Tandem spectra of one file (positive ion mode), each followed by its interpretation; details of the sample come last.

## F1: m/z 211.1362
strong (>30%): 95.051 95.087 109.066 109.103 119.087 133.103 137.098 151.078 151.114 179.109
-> Mass differences fit CH4O to 179.109, C2H4O2 to 151.114. Formula: undetermined. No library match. Retention 446 s.

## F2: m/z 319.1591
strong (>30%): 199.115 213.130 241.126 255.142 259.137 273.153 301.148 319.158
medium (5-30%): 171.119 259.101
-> Mass differences fit H2O to 301.148, CH2O2 to 273.153, C2H4O2 to 259.137, CH2O2 + H2O to 255.142. Formula: undetermined. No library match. Retention 449 s.

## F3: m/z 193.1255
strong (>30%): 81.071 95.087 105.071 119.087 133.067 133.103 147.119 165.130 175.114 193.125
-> Best ion formula, uncertain: C9H21O2S+. The call may need more than this one scan. Retention 454 s.

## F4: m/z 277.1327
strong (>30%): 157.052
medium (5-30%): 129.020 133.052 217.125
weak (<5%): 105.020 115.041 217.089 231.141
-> Formula candidates: C18H17N2O+ (score 0.34, explains 35%). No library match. Retention 455 s.

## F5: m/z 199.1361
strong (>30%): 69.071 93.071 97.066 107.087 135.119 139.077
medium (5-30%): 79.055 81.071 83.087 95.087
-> Mass differences fit CH2O2 + H2O to 135.119. Formula: undetermined. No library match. Retention 457 s.

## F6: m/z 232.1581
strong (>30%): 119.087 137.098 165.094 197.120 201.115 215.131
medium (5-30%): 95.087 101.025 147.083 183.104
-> Mass differences fit NH3 to 215.131, CH5N to 201.115, H2O + NH3 to 197.120. Formula: undetermined. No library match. Retention 460 s.

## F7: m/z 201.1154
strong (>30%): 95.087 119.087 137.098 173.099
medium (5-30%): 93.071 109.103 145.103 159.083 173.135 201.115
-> Mass differences fit CH2O2 + H2O to 137.098. Formula: undetermined. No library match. Retention 461 s.

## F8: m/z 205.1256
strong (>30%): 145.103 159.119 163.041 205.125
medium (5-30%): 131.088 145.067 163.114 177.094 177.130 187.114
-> Mass differences fit H2O to 187.114, C2H4 to 177.094, CH2O2 to 159.119, C2H4O2 to 145.103. Formula: undetermined. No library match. Retention 462 s.

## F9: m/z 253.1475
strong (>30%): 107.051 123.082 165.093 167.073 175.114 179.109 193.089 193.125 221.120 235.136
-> Mass differences fit H2O to 235.136, CH4O to 221.120, C2H4O2 to 193.125. Formula: undetermined. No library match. Retention 464 s.

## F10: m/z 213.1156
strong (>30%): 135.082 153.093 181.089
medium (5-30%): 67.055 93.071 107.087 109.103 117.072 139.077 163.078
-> Mass differences fit CH4O to 181.089, C2H4O2 to 153.093. Formula: undetermined. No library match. Retention 464 s.

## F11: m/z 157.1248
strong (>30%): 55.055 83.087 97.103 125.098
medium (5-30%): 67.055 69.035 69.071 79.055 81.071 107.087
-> Mass differences fit CH4O to 125.098, C2H4O2 to 97.103. Formula: undetermined. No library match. Retention 465 s.

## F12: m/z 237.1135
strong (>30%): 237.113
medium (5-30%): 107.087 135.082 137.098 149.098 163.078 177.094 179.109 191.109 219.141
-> Formula: undetermined. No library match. Retention 465 s.

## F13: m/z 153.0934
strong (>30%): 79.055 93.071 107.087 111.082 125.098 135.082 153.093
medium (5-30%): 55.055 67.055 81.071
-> Mass differences fit CO to 125.098, C2H2O to 111.082, CH2O2 to 107.087, C2H4O2 to 93.071. Formula: undetermined. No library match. Retention 465 s.

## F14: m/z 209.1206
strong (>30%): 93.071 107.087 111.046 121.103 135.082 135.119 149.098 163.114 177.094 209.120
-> Mass differences fit CH4O to 177.094, CH2O2 to 163.114, C2H4O2 to 149.098. Formula: undetermined. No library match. Retention 468 s.

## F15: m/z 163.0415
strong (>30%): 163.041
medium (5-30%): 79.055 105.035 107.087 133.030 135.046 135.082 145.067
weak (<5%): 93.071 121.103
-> Mass differences fit CO to 135.046, CH2O to 133.030. Formula: undetermined. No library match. Retention 471 s.

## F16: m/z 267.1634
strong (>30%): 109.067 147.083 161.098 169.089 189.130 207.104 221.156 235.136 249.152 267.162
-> Mass differences fit H2O to 249.152, CH4O to 235.136. Formula: undetermined. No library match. Retention 472 s.

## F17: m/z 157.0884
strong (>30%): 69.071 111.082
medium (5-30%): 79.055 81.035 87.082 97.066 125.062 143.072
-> Mass differences fit CH2O2 to 111.082, C2H4O2 to 97.066. Formula: undetermined. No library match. Retention 473 s.

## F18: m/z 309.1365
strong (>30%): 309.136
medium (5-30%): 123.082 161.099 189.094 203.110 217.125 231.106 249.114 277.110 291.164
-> Mass differences fit CH4O to 277.110. Formula: undetermined. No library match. Retention 475 s.

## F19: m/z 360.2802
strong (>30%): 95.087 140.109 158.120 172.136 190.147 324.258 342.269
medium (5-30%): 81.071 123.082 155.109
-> Mass differences fit H2O to 342.269, 2 H2O to 324.258. Formula: undetermined. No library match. Retention 475 s.

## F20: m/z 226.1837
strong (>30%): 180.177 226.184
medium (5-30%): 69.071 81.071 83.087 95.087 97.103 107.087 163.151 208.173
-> Mass differences fit H2O to 208.173, CH2O2 to 180.177. Formula: undetermined. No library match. Retention 475 s.

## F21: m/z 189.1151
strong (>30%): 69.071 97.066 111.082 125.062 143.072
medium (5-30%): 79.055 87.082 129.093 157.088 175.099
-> Mass differences fit CH4O to 157.088, C2H6O to 143.072, C2H4O2 to 129.093. Formula: undetermined. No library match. Retention 475 s.

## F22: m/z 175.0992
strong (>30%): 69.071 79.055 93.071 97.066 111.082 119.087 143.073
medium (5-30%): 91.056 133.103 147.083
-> Mass differences fit CH4O to 143.073, CH2O2 + H2O to 111.082. Formula: undetermined. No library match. Retention 476 s.

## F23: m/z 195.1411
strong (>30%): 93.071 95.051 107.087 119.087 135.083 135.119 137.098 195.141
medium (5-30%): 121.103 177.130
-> Mass differences fit H2O to 177.130, C2H4O2 to 135.119. Formula: undetermined. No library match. Retention 476 s.

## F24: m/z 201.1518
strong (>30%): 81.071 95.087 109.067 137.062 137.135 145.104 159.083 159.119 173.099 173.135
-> Mass differences fit CH2O2 + H2O to 137.135. Formula: undetermined. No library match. Retention 476 s.

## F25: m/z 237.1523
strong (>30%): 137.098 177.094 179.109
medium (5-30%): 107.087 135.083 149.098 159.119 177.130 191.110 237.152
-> Mass differences fit C2H6O to 191.110, C2H4O2 to 177.130. Formula: undetermined. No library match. Retention 479 s.

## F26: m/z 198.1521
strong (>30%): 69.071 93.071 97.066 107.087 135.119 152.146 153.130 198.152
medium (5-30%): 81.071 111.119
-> Mass differences fit CH3NO to 153.130, CH2O2 to 152.146. Formula: undetermined. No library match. Retention 481 s.

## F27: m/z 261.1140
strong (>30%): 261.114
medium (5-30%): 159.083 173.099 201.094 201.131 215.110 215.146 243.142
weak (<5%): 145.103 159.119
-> Mass differences fit C2H4O2 to 201.094. Formula: undetermined. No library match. Retention 482 s.

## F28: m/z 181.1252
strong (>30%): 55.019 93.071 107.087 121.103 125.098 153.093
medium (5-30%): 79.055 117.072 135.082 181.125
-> Mass differences fit C2H4 to 153.093, C2H6O to 135.082, C2H4O2 to 121.103. Formula: undetermined. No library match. Retention 482 s.

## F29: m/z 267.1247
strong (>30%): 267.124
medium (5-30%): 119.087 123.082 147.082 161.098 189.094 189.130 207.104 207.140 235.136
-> Mass differences fit C2H4O2 to 207.104. Formula: undetermined. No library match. Retention 482 s.

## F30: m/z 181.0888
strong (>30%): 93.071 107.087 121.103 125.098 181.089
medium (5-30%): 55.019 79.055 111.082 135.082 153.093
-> Mass differences fit CO to 153.093, CH2O2 to 135.082. Formula: undetermined. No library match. Retention 484 s.

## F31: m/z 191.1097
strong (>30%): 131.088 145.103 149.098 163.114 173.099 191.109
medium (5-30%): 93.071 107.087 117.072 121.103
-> Best ion formula, uncertain: C9H19O2S+. The call may need more than this one scan. Retention 486 s.

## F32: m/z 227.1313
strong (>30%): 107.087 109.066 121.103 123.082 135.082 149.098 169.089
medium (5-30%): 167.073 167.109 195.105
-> Mass differences fit CH4O to 195.105, C2H4O2 to 167.109. Formula: undetermined. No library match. Retention 487 s.

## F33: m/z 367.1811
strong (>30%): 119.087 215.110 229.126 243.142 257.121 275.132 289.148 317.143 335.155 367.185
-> Likely calcium adduct ion: CaC18H31O5+. Retention 488 s.

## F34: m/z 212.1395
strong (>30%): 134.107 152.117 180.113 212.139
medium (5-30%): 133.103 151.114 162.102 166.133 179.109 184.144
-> Mass differences fit CO to 184.144, CH4O to 180.113, C2H4O2 to 152.117. Small ions: 166.133 C9H16N3+, 152.117 C8H14N3+. Formula: undetermined. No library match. Retention 490 s.

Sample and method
Source given for the study: environmental samples
Preparation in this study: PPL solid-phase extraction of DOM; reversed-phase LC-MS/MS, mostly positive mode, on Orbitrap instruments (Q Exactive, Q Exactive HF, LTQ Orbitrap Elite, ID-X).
Sample: method: laboratory 16; material: marine dissolved organic matter, PPL extract; extract: PPL solid-phase extraction
Dataset: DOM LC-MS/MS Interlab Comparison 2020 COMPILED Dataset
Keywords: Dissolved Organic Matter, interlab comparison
